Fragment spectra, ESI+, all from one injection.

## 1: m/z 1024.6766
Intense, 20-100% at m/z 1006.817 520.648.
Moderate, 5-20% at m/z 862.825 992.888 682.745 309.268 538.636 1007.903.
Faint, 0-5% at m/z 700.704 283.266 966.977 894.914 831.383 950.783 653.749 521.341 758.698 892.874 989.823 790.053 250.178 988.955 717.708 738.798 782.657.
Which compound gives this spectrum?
Ion formula probably C52H98NO18+. This ion alone may not settle the call. Much of the strong signal is not assigned to this ion. RT 50.9 min.

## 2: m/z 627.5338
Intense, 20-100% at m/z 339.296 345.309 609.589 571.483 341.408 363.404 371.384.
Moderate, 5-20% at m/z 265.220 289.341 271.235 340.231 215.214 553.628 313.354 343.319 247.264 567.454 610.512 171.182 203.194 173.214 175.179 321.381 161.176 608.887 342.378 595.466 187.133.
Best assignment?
The ion is C41H71O4+. A better scan would help confirm this. RT 50.9 min.

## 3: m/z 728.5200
Intense, 20-100% at m/z 184.037 [C4H11NO5P+] 668.546.
Moderate, 5-20% at m/z 669.524 544.528 [C33H70NO4+ loss of C7H5O4P].
Faint, 0-5% at m/z 667.594.
What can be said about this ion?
A weak lead: PC 32:3, C40H74NO8P, [M+H]+. RT 51.0 min.

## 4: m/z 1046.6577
Intense, 20-100% at m/z 1046.657 [precursor].
Moderate, 5-20% at m/z 884.604 [C46H87NNaO13+ loss of C6H10O5].
Faint, 0-5% at m/z 885.607.
What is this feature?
[M+Na]+ of C52H97NO18; a weak lead is iGb3Cer d18:1/16:0, CCCCCCCCCCCCCC=CC(O)C(COC1OC(CO)C(OC2OC(CO)C(O)C(OC3OC(CO)C(O)C(O)C3O)C2O)C(O)C1O)NC(=O)CCCCCCCCCCCCCCC or something close to it. RT 51.1 min.
Candidates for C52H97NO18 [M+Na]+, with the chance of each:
  0.11 CCCCCCCCCCCCCC=CC(O)C(COC1OC(CO)C(OC2OC(CO)C(OC3OC(CO)C(O)C(O)C3O)C(O)C2O)C(O)C1O)NC(=O)CCCCCCCCCCCCCCC
  0.07 iGb3Cer d18:1/16:0, CCCCCCCCCCCCCC=CC(O)C(COC1OC(CO)C(OC2OC(CO)C(O)C(OC3OC(CO)C(O)C(O)C3O)C2O)C(O)C1O)NC(=O)CCCCCCCCCCCCCCC
  0.82 not listed

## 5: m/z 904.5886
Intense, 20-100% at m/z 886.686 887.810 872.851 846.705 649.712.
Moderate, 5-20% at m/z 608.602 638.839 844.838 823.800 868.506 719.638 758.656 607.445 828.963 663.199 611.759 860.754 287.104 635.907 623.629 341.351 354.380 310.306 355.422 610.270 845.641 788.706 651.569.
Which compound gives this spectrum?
Ion formula probably C47H87NO13P+. Much of the strong signal is not assigned to this ion. RT 51.1 min.

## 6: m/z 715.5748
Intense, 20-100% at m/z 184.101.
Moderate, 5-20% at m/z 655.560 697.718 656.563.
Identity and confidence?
A weak lead: SM 35:2;O2, C40H79N2O6P, [M+H]+. RT 51.2 min.

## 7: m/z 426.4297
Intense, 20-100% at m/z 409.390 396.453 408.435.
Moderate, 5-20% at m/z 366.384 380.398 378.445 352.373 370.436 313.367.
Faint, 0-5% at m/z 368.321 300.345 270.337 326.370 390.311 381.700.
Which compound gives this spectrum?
Ion formula probably C27H56NO2+. RT 51.2 min.

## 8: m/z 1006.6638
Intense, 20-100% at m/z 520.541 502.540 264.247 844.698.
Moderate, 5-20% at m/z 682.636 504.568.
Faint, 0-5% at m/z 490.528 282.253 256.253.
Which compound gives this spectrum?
The ion is C52H96NO17+. A better scan would help confirm this. Much of the strong signal is not assigned to this ion. RT 51.2 min.

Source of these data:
Organism or sample type: Homo sapiens
Acquired on: LTQ Orbitrap Velos
Preparation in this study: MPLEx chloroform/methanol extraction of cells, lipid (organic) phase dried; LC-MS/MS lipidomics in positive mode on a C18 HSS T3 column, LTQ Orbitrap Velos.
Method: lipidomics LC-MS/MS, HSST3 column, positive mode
Time: 48 h
Treatment: mock infection (control)
Material: primary lung fibroblasts
Title: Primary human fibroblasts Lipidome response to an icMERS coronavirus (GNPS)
